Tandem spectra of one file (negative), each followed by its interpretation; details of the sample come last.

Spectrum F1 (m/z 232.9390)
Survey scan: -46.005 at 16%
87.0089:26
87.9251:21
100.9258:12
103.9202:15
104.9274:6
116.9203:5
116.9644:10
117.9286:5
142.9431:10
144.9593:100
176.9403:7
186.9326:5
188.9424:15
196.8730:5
Likely inorganic or metal-containing ion. Confidence 0.80. RT = 5.3 min CE 57.

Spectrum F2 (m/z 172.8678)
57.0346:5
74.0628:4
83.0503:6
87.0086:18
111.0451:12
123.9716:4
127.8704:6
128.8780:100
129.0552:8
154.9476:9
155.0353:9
Precursor loses CO2 to 128.8780. The spectrum may be mixed. RT = 6.0 min CE 57.

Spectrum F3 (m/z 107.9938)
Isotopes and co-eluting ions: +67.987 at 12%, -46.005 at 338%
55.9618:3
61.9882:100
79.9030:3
Ion formula CH2NO5-; adduct and structure open. Confidence 0.97. RT = 6.3 min CE 57.

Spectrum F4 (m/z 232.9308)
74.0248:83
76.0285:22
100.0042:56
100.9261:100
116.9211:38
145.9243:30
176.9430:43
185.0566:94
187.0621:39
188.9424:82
Unknown. The spectrum may be mixed. RT = 6.4 min CE 57.

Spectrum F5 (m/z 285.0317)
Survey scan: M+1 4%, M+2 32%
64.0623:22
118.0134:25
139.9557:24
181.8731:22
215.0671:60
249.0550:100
Likely formula C8H14N2O5S ([M+Cl]-, ion C8H14ClN2O5S-). Likely class: Carboxylic acids and derivatives. Another ion of the same compound would help confirm this. Confidence 0.89. RT = 6.7 min CE 57.
Peaks: 249.0550 = C8H13N2O5S- loss of HCl | 215.0671 = C8H11N2O5- loss of H3ClS

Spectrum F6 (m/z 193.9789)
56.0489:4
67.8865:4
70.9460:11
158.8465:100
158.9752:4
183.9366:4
Likely inorganic or metal-containing ion. Confidence 0.65. The spectrum may be mixed. RT = 6.7 min CE 57.

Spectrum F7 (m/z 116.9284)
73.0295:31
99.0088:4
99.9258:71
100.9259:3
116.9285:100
Unassigned. The spectrum may be mixed. RT = 7.0 min CE 57.

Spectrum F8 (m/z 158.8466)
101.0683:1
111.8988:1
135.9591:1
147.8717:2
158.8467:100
Likely inorganic or metal-containing ion. Confidence 0.65. RT = 7.4 min CE 57.

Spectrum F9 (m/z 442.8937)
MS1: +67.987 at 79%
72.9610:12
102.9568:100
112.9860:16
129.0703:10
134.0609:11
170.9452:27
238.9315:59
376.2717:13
Likely inorganic or metal-containing ion. Confidence 0.80. RT = 7.5 min CE 57.

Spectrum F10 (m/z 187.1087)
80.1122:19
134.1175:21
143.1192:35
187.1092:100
Likely formula C8H16N2O3 ([M-H]-, ion C8H15N2O3-). RT = 7.8 min CE 57.

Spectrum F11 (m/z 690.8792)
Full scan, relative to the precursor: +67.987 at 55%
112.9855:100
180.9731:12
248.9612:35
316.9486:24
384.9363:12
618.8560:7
Likely inorganic or metal-containing ion. Confidence 0.80. RT = 7.9 min CE 57.

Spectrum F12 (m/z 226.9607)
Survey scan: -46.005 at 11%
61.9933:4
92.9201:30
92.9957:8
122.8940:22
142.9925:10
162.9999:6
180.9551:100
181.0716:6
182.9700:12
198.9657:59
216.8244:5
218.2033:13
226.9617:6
Likely inorganic or metal-containing ion. Confidence 0.80. RT = 8.1 min CE 57.

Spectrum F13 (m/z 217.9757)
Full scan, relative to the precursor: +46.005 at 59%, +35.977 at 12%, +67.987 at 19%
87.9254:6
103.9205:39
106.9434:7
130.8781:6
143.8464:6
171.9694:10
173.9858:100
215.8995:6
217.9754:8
Likely inorganic or metal-containing ion. Confidence 0.80. RT = 8.3 min CE 57.

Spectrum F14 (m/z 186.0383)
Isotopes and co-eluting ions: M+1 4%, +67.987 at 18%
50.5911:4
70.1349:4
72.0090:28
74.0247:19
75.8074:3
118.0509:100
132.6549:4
[M-H+HCOONa]- of C4H9NO3, probably threonine, CC(O)C(N)C(=O)O. Another ion of the same compound would help confirm this. Confidence 0.80. RT = 8.3 min CE 57.
Peaks: 118.0509 = C4H8NO3- loss of CHNaO2 | 74.0247 = C2H4NO2- glycinate | 72.0090 = C2H2NO2- loss of C3H7NaO3

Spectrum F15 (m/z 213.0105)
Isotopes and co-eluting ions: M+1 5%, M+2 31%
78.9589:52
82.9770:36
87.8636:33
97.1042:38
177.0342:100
Best ion formula, uncertain: C5H10ClN2O3S-. Confidence 0.55. RT = 8.4 min CE 57.
Possible structures for C5H10N2O3S [M+Cl]- (probability): Cys-gly, NC(CS)C(=O)NCC(=O)O 0.27 | not listed 0.73
Peaks: 177.0342 = C5H9N2O3S- loss of HCl | 78.9589 = CClO2- loss of C4H10N2OS

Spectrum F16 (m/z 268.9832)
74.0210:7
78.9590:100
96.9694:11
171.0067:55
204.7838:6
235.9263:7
Likely inorganic or metal-containing ion. Confidence 0.80. RT = 9.0 min CE 57.

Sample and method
Organism or sample type: Homo sapiens; Rickettsia parkeri
Acquired on: Thermo Q Exactive HF hybrid Orbitrap
Sample metadata: treatment: Rickettsia parkeri infection; material: A549 cells; strain: A549; time: 4 days; genotype: Rickettsia parkeri & human
Data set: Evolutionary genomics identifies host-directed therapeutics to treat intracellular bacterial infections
